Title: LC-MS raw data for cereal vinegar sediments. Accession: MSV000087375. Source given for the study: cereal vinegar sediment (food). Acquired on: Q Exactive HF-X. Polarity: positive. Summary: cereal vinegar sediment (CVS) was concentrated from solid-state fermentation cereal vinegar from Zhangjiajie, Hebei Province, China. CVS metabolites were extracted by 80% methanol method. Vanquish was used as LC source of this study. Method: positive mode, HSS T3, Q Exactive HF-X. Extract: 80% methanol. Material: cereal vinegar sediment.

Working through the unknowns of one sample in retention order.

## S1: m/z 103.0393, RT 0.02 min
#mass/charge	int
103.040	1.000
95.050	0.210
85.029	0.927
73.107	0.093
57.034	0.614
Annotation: Likely formula C4H6O3 ([M+H]+, ion C4H7O3+). Estimated probability 0.90.
Peak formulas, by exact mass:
57.034 C3H5O+
85.029 C4H5O2+
103.040 precursor
Structure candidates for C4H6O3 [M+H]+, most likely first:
0.13 Acetoacetic acid, CC(=O)CC(=O)O
0.09 Succinic acid semialdehyde, O=CCCC(=O)O
0.78 none of these

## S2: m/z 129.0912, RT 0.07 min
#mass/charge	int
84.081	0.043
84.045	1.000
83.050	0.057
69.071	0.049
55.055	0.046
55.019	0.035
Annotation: Composition C7H13O2+; not identified further. Some main peaks are unassigned, so the spectrum may be mixed.

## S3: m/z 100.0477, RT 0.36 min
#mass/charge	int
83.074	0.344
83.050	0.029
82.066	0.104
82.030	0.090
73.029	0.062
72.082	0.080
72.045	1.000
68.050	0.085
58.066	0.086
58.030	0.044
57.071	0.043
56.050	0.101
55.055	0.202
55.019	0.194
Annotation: No formula scored well. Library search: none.

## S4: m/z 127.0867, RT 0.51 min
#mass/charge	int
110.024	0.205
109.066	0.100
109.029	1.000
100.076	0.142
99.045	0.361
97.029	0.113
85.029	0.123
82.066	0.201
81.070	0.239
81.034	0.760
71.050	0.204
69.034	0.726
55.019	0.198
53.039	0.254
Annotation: Likely formula C6H10N2O ([M+H]+, ion C6H11N2O+). Estimated probability 0.84.
Peak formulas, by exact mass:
53.039 C4H5+
55.019 C3H3O+
69.034 C4H5O+
71.050 C4H7O+
81.034 C5H5O+
82.066 C5H8N+
100.076 C5H10NO+

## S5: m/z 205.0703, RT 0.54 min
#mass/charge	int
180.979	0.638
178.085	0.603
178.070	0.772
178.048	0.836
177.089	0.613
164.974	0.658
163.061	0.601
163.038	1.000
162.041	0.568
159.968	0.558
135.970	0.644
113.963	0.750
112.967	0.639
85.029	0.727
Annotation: Ion formula probably C8H13O6+. The call may need more than this one scan.

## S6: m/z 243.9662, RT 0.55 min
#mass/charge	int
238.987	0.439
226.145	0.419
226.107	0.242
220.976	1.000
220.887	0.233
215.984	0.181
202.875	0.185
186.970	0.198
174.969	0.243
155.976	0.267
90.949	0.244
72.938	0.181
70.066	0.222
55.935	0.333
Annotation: Reads as inorganic or metal-containing ion. Estimated probability 0.80.

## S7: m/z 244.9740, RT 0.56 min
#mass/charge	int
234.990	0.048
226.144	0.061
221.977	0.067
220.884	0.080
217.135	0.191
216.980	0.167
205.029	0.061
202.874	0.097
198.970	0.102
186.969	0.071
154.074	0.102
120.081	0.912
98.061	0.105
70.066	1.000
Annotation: Precursor loses CO to 216.980, CH2O2 to 198.970. No formula scored well. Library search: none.

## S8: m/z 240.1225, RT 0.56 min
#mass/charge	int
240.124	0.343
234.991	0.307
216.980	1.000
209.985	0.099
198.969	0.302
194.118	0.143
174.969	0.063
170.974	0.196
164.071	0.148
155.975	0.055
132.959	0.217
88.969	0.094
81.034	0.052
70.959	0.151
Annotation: Precursor loses CH2O2 to 194.118. Small ions: 81.034 C5H5O+. No formula scored well. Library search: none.

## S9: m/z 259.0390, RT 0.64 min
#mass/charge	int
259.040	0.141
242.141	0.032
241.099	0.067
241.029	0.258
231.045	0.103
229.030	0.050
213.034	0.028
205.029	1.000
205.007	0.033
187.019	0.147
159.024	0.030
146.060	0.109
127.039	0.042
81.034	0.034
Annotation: Reads as metal adduct ion. Estimated probability 0.61.

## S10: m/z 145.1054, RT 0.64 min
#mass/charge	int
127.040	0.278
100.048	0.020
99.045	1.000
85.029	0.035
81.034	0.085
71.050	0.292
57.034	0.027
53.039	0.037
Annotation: No formula scored well. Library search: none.

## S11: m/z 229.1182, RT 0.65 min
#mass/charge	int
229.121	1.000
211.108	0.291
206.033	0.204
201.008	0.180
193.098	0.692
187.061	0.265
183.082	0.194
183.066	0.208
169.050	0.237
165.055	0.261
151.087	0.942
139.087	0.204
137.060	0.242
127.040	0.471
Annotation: Ion formula probably C10H17N2O4+. Estimated probability 0.72.
Peak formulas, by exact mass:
127.040 C6H7O3+
137.060 C8H9O2+
139.087 C7H11N2O+
151.087 C8H11N2O+
165.055 C9H9O3+
169.050 C8H9O4+
183.066 C9H11O4+
193.098 C10H13N2O2+
211.108 C10H15N2O3+
229.121 precursor

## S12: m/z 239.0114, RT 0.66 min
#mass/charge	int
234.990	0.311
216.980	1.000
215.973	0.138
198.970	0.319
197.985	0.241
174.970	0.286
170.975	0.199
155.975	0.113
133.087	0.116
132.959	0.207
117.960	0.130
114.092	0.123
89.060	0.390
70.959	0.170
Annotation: No formula scored well. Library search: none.

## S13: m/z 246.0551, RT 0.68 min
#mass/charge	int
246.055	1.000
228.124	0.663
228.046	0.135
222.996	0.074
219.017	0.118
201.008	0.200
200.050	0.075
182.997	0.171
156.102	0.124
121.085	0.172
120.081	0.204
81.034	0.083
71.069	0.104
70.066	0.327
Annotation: Precursor loses H2O to 228.046, CH2O2 to 200.050. Small ions: 120.081 C8H10N+, 81.034 C5H5O+, 70.066 C4H8N+. No formula scored well. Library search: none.

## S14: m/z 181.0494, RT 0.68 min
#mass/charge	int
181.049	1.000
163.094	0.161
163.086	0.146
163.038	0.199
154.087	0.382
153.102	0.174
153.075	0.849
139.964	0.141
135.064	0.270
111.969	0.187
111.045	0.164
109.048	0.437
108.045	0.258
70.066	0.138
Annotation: Small ions: 111.045 C6H7O2+, 108.045 C6H6NO+. No formula scored well. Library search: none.

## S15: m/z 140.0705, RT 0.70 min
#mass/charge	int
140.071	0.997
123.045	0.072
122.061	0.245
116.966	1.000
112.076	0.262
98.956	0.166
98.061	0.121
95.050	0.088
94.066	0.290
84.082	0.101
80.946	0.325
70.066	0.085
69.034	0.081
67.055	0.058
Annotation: Composition C7H10NO2+; not identified further.

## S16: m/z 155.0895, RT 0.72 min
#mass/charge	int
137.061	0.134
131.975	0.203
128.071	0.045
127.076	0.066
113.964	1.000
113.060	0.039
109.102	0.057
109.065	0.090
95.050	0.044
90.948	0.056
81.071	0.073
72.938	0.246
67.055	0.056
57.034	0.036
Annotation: Small ions: 109.102 C8H13+, 81.071 C6H9+, 67.055 C5H7+. No formula scored well. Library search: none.

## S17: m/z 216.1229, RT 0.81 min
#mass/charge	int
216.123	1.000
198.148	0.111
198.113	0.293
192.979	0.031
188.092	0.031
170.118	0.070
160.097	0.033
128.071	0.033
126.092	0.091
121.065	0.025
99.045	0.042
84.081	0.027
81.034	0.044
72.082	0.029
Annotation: Likely formula C10H17NO4 ([M+H]+, ion C10H18NO4+). Estimated probability 0.83.
Peak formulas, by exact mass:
72.082 C4H10N+
81.034 C5H5O+
84.081 C5H10N+
99.045 C5H7O2+
121.065 C8H9O+
126.092 C7H12NO+
128.071 C6H10NO2+
160.097 C7H14NO3+
170.118 C9H16NO2+
188.092 C8H14NO4+
198.113 C10H16NO3+
216.123 precursor
Structure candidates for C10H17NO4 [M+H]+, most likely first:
0.17 3-methyl-2-(4-oxopentanoylamino)butanoic acid, CC(=O)CCC(=O)NC(C(=O)O)C(C)C
0.04 CC(C)C(C(=O)O)N1CCCC1C(=O)O
0.79 none of these

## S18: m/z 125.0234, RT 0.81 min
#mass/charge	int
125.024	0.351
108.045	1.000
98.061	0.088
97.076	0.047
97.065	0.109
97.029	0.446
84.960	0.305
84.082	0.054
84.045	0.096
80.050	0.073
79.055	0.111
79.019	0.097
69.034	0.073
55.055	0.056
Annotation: Ion formula probably C6H5O3+. The call may need more than this one scan.

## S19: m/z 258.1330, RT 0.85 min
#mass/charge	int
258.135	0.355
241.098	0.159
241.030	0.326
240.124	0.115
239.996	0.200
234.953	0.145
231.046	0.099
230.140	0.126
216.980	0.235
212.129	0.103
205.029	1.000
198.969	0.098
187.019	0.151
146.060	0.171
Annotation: Precursor loses H2O to 240.124, CO to 230.140, CH2O2 to 212.129. No formula scored well. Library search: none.

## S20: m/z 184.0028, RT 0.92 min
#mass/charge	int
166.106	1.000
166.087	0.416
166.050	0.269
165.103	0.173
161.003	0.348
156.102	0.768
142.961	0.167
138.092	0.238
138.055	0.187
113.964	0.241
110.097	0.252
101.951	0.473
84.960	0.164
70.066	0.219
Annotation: No formula scored well. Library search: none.

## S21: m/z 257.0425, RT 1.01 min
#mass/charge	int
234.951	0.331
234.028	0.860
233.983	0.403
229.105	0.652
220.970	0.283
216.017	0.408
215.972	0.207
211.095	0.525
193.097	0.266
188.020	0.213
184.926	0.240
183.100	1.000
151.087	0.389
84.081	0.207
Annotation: No formula scored well. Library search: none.

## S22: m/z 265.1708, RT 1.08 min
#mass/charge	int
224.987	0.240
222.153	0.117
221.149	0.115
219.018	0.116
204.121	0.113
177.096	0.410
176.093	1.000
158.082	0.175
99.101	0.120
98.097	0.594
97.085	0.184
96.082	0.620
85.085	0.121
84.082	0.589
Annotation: Small ions: 98.097 C6H12N+, 84.082 C5H10N+. No formula scored well. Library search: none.

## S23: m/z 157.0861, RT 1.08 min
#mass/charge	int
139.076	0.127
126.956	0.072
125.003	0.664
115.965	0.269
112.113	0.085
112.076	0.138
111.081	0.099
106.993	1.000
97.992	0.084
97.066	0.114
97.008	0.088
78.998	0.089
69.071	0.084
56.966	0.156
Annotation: Ion formula probably C8H13O3+. Some main peaks are unassigned, so the spectrum may be mixed.

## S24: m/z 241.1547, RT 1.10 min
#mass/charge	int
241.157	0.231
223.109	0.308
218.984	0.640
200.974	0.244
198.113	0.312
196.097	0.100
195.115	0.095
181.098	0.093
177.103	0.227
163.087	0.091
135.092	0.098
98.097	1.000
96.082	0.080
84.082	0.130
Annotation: Ion formula probably C12H21N2O3+. Estimated probability 0.83.
Peak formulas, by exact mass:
84.082 C5H10N+
96.082 C6H10N+
98.097 C6H12N+
135.092 C8H11N2+
163.087 C9H11N2O+
177.103 C10H13N2O+
181.098 C9H13N2O2+
196.097 C10H14NO3+
198.113 C10H16NO3+
241.157 precursor

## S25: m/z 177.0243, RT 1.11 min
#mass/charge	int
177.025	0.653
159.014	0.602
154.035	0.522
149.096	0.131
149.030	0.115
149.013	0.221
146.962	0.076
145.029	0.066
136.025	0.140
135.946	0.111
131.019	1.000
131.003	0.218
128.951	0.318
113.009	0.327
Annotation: Precursor loses H2O to 159.014, CO to 149.030, CH2O2 to 131.019, CH2O2 + H2O to 113.009. No formula scored well. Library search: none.

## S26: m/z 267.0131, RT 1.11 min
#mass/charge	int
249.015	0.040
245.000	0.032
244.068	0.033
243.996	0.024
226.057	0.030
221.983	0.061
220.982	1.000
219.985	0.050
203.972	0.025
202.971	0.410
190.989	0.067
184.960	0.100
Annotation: Reads as inorganic or metal-containing ion. Estimated probability 0.80.

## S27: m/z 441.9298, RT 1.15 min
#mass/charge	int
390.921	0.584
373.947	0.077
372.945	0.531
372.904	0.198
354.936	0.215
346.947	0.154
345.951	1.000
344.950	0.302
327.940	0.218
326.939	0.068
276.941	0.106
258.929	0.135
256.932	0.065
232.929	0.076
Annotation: Reads as inorganic or metal-containing ion. Estimated probability 0.65.

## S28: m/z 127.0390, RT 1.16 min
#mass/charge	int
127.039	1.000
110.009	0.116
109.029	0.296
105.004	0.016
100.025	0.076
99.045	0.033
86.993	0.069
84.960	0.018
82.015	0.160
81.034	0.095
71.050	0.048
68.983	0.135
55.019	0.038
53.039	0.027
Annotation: Likely magnesium adduct ion: MgC8H7+. Estimated probability 0.51.

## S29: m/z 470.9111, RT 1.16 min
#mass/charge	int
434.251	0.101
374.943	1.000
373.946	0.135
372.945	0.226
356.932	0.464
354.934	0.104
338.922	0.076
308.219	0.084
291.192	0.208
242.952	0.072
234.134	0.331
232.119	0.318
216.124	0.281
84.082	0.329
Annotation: Small ions: 84.082 C5H10N+. No formula scored well. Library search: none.
